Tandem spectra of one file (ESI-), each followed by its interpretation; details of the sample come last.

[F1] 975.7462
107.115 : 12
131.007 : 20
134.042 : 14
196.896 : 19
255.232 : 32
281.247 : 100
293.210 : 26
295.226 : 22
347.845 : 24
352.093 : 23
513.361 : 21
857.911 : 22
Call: Best ion formula, uncertain: C65H99O6-. A better scan would help confirm this. (p = 0.73). Retention time: 8.6 min. Collision energy 35.
Annotated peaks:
  513.361 C32H49O5-
  295.226 C18H31O3-
  293.210 C18H29O3-
  281.247 C18H33O2-
  255.232 C16H31O2-

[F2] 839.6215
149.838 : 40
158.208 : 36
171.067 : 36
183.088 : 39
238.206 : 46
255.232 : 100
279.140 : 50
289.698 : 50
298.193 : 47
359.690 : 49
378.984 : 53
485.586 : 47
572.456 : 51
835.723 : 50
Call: Best ion formula, uncertain: C45H89N2NaO8P-. This ion alone may not settle the call. (p = 0.85). Retention time: 8.6 min. Collision energy 35.
Annotated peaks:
  279.140 C19H19O2-
  255.232 C16H31O2-

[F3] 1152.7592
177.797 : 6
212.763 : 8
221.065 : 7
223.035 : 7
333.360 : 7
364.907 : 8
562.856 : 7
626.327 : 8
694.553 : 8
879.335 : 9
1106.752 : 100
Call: Ion formula C59H110NO20-; adduct and structure open. A better scan would help confirm this. (p = 0.96). Retention time: 8.6 min. Collision energy 35.
Annotated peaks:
  1106.752 C58H108NO18- (CH2O2 lost)
  221.065 C8H13O7-

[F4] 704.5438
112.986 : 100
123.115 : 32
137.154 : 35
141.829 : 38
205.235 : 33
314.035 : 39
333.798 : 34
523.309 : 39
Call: Ion formula C40H75NNaO7-; adduct and structure open. This ion alone may not settle the call. Some main peaks are unassigned, so the spectrum may be mixed. Retention time: 8.7 min. Collision energy 35.

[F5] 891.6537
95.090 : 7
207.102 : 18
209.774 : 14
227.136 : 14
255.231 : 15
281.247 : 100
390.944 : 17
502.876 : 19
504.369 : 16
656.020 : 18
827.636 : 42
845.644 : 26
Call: Neutral losses: CH2O2 to 845.644, CH2O2 + H2O to 827.636. Retention time: 8.7 min. Collision energy 35.

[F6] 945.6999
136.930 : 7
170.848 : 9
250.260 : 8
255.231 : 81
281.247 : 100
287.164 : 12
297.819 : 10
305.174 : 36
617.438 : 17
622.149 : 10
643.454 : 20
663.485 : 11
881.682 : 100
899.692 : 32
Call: Best ion formula, uncertain: C56H97O11-. (p = 0.88). Retention time: 8.7 min. Collision energy 35.
Annotated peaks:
  899.692 C55H95O9- (CH2O2 lost)
  881.682 C55H93O8- (CH2O2 + H2O lost)
  663.485 C39H67O8-
  643.454 C39H63O7-
  617.438 C37H61O7-
  305.174 C18H25O4-
  287.164 C18H23O3-
  281.247 C18H33O2-
  255.231 C16H31O2-

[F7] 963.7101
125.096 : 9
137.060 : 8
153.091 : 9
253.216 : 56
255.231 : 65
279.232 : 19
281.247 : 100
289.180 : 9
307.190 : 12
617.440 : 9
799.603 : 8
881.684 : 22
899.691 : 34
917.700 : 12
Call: Best ion formula, uncertain: C56H99O12-. (p = 0.58). Retention time: 8.7 min. Collision energy 35.
Annotated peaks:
  917.700 C55H97O10- (CH2O2 lost)
  899.691 C55H95O9- (CH2O2 + H2O lost)
  881.684 C55H93O8- (CH6O4 lost)
  799.603 C49H83O8-
  617.440 C37H61O7-
  307.190 C18H27O4-
  289.180 C18H25O3-
  281.247 C18H33O2-
  279.232 C18H31O2-
  255.231 C16H31O2-
  253.216 C16H29O2-
  153.091 C9H13O2-
  137.060 C8H9O2-
  125.096 C8H13O-

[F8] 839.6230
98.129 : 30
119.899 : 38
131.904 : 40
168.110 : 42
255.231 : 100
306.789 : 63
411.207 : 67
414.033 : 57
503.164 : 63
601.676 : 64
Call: Best ion formula, uncertain: C45H89N2NaO8P-. This ion alone may not settle the call. Retention time: 8.7 min. Collision energy 35.

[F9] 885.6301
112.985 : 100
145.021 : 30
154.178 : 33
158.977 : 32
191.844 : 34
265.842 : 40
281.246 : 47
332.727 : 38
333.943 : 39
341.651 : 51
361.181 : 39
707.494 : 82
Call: Best ion formula, uncertain: C46H91N2NaO10P-. This ion alone may not settle the call. Retention time: 8.7 min. Collision energy 35.

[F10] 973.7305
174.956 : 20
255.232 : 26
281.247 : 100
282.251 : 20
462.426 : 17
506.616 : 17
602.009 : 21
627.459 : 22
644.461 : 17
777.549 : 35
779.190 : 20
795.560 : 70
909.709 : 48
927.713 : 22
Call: Ion formula C58H101O11-; adduct and structure open. A better scan would help confirm this. (p = 0.94). Retention time: 8.7 min. Collision energy 35.
Annotated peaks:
  909.709 C57H97O8- (CH2O2 + H2O lost)
  795.560 C45H79O11-
  777.549 C45H77O10-
  627.459 C39H63O6-
  281.247 C18H33O2-
  255.232 C16H31O2-

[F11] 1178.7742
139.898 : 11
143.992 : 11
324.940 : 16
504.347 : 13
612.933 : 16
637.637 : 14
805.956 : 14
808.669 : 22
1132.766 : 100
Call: Best ion formula, uncertain: C58H104N11O14-. (p = 0.52). Retention time: 8.7 min. Collision energy 35.
Annotated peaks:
  1132.766 C57H102N11O12- (CH2O2 lost)

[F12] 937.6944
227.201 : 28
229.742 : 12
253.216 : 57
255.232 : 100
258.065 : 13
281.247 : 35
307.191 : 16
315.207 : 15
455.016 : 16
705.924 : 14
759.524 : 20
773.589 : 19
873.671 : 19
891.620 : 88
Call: Neutral losses: CH2O2 + H2O to 873.671. Retention time: 8.7 min. Collision energy 35.

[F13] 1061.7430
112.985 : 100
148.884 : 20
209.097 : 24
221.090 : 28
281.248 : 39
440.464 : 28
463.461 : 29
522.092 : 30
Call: Best ion formula, uncertain: C61H106O12P-. Some main peaks are unassigned, so the spectrum may be mixed. Retention time: 8.7 min. Collision energy 35.

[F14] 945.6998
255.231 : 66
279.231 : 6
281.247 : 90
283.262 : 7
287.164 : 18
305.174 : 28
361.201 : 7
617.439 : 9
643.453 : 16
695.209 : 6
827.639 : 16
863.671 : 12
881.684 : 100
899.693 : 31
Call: Best ion formula, uncertain: C56H97O11-. (p = 0.88). Retention time: 8.7 min. Collision energy 35.
Annotated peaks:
  899.693 C55H95O9- (CH2O2 lost)
  881.684 C55H93O8- (CH2O2 + H2O lost)
  863.671 C55H91O7- (CH6O4 lost)
  827.639 C51H87O8-
  643.453 C39H63O7-
  617.439 C37H61O7-
  361.201 C21H29O5-
  305.174 C18H25O4-
  287.164 C18H23O3-
  283.262 C18H35O2-
  281.247 C18H33O2-
  279.231 C18H31O2-
  255.231 C16H31O2-

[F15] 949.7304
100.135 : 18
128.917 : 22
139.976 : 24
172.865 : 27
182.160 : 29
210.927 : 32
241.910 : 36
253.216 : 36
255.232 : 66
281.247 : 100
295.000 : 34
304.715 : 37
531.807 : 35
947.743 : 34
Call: Best ion formula, uncertain: C63H97O6-. A better scan would help confirm this. Some main peaks are unassigned, so the spectrum may be mixed. Retention time: 8.7 min. Collision energy 35.

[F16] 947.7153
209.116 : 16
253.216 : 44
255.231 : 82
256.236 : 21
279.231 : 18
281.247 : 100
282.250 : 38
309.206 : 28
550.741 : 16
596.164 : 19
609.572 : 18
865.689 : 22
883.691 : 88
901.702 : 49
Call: Best ion formula, uncertain: C56H99O11-. (p = 0.64). Retention time: 8.7 min. Collision energy 35.
Annotated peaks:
  901.702 C55H97O9- (CH2O2 lost)
  865.689 C55H93O7- (CH6O4 lost)
  309.206 C18H29O4-
  281.247 C18H33O2-
  279.231 C18H31O2-
  255.231 C16H31O2-
  253.216 C16H29O2-
  209.116 C12H17O3-

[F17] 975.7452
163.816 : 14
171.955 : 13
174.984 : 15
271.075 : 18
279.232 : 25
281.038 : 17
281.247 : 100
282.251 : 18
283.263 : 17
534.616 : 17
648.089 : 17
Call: Best ion formula, uncertain: C65H99O6-. (p = 0.67). Retention time: 8.7 min. Collision energy 35.
Annotated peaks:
  283.263 C18H35O2-
  281.247 C18H33O2-
  279.232 C18H31O2-
  271.075 C19H11O2-

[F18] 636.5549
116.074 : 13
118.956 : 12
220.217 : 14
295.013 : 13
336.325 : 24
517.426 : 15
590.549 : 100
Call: Best ion formula, uncertain: C39H74NO5-. (p = 0.75). Retention time: 8.7 min. Collision energy 35.
Annotated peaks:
  590.549 C38H72NO3- (CH2O2 lost)
  336.325 C22H42NO-

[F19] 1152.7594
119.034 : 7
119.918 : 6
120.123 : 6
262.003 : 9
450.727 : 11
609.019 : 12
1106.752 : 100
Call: Best ion formula, uncertain: C59H110NO20-. (p = 0.55). Retention time: 8.8 min. Collision energy 35.
Annotated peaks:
  1106.752 C58H108NO18- (CH2O2 lost)
  262.003 C4H8NO12-
  119.034 C4H7O4-

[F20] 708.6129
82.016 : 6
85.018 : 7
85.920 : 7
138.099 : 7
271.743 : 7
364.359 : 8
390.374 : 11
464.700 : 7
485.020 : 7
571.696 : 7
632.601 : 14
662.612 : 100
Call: A weak lead: Cer 42:2;O3, C42H81NO4, [M+HCOO]-. (p = 0.68). Retention time: 8.8 min. Collision energy 35.
Annotated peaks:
  662.612 C42H80NO4- (CH2O2 lost)
  632.601 C41H78NO3- (C2H4O3 lost)
  390.374 C26H48NO-
  364.359 C24H46NO-

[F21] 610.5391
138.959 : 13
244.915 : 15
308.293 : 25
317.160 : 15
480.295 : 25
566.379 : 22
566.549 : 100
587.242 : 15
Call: Ion formula C37H72NO5-; adduct and structure open. Class: Sphingolipids. A better scan would help confirm this. (p = 0.93). Retention time: 8.8 min. Collision energy 35.
Annotated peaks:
  566.549 C36H72NO3- (CO2 lost)
  308.293 C20H38NO-

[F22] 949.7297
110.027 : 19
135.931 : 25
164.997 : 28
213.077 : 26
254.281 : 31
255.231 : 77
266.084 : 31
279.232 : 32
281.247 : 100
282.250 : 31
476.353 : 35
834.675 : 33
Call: Best ion formula, uncertain: C63H97O6-. Retention time: 8.8 min. Collision energy 35.
Annotated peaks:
  281.247 C18H33O2-
  279.232 C18H31O2-
  255.231 C16H31O2-
  213.077 C10H13O5-

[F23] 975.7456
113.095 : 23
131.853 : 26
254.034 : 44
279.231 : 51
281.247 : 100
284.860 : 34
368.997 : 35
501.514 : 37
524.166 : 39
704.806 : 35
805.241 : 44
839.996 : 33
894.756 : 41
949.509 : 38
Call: Best ion formula, uncertain: C65H99O6-. A better scan would help confirm this. Some main peaks are unassigned, so the spectrum may be mixed. Retention time: 8.8 min. Collision energy 35.

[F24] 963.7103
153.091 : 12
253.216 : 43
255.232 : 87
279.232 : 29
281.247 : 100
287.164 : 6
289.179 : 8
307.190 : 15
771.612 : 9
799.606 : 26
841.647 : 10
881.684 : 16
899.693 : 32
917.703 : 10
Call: Best ion formula, uncertain: C56H99O12-. (p = 0.58). Retention time: 8.8 min. Collision energy 35.
Annotated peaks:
  917.703 C55H97O10- (CH2O2 lost)
  899.693 C55H95O9- (CH2O2 + H2O lost)
  881.684 C55H93O8- (CH6O4 lost)
  841.647 C52H89O8-
  799.606 C49H83O8-
  771.612 C48H83O7-
  307.190 C18H27O4-
  289.179 C18H25O3-
  287.164 C18H23O3-
  281.247 C18H33O2-
  279.232 C18H31O2-
  255.232 C16H31O2-
  253.216 C16H29O2-
  153.091 C9H13O2-

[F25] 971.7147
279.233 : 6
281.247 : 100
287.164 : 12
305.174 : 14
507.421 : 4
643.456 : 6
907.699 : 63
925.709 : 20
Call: Best ion formula, uncertain: C58H99O11-. (p = 0.82). Retention time: 8.8 min. Collision energy 35.
Annotated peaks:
  925.709 C57H97O9- (CH2O2 lost)
  907.699 C57H95O8- (CH2O2 + H2O lost)
  643.456 C39H63O7-
  305.174 C18H25O4-
  287.164 C18H23O3-
  281.247 C18H33O2-
  279.233 C18H31O2-

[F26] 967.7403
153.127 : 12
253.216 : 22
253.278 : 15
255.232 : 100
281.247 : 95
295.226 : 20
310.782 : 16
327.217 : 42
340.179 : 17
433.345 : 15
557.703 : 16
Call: [M-H]- of C56H104O12; a weak lead is CCCCCCCCCCCCCCCC(=O)OCC(COC1OC(C(=O)O)C(O)C(O)C1OC(=O)CCCCCCCCCCCCCC)OC(=O)CCCCCCCCCCCCCCC or something close to it. (p = 0.56). Retention time: 8.8 min. Collision energy 35.
Annotated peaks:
  433.345 C31H45O-
  327.217 C18H31O5-
  295.226 C18H31O3-
  281.247 C18H33O2-
  255.232 C16H31O2-
  253.216 C16H29O2-
  153.127 C10H17O-
Structure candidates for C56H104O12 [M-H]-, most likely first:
  CCCCCCCCCCCCCCCC(=O)OCC(COC1OC(C(=O)O)C(O)C(O)C1OC(=O)CCCCCCCCCCCCCC)OC(=O)CCCCCCCCCCCCCCC, p=16%
  none of these, p=84%

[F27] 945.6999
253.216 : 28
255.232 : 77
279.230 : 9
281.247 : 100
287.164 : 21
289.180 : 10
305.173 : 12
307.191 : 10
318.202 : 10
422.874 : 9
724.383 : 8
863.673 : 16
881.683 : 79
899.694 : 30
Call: Best ion formula, uncertain: C56H97O11-. (p = 0.88). Retention time: 8.8 min. Collision energy 35.
Annotated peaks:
  899.694 C55H95O9- (CH2O2 lost)
  881.683 C55H93O8- (CH2O2 + H2O lost)
  863.673 C55H91O7- (CH6O4 lost)
  307.191 C18H27O4-
  305.173 C18H25O4-
  289.180 C18H25O3-
  287.164 C18H23O3-
  281.247 C18H33O2-
  279.230 C18H31O2-
  255.232 C16H31O2-
  253.216 C16H29O2-

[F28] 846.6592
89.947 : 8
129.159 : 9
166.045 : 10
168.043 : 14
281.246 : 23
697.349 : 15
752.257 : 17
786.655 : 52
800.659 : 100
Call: Likely the lipid HexCer 40:0;O3 (C46H91NO9, [M+HCOO]-). A better scan would help confirm this. (p = 0.84). Retention time: 8.8 min. Collision energy 35.
Annotated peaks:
  800.659 C46H90NO9- (CH2O2 lost)
  281.246 C18H33O2-

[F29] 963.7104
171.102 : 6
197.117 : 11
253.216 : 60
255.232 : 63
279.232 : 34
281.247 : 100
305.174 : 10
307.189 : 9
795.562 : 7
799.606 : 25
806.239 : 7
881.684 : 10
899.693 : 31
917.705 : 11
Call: Best ion formula, uncertain: C56H99O12-. (p = 0.58). Retention time: 8.9 min. Collision energy 35.
Annotated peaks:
  917.705 C55H97O10- (CH2O2 lost)
  899.693 C55H95O9- (CH2O2 + H2O lost)
  881.684 C55H93O8- (CH6O4 lost)
  799.606 C49H83O8-
  795.562 C45H79O11-
  307.189 C18H27O4-
  305.174 C18H25O4-
  281.247 C18H33O2-
  279.232 C18H31O2-
  255.232 C16H31O2-
  253.216 C16H29O2-
  197.117 C11H17O3-
  171.102 C9H15O3-

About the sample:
Sample origin: Homo sapiens
MS platform: Obitrap ID-X Tribrid
Method: HILIC, negative ESI, metabolomics
Decomposition stage: Fresh
Material: tibial bone
Clinical group: deceased body donor
Time: 2-10 days (fresh, pre-placement)
Title: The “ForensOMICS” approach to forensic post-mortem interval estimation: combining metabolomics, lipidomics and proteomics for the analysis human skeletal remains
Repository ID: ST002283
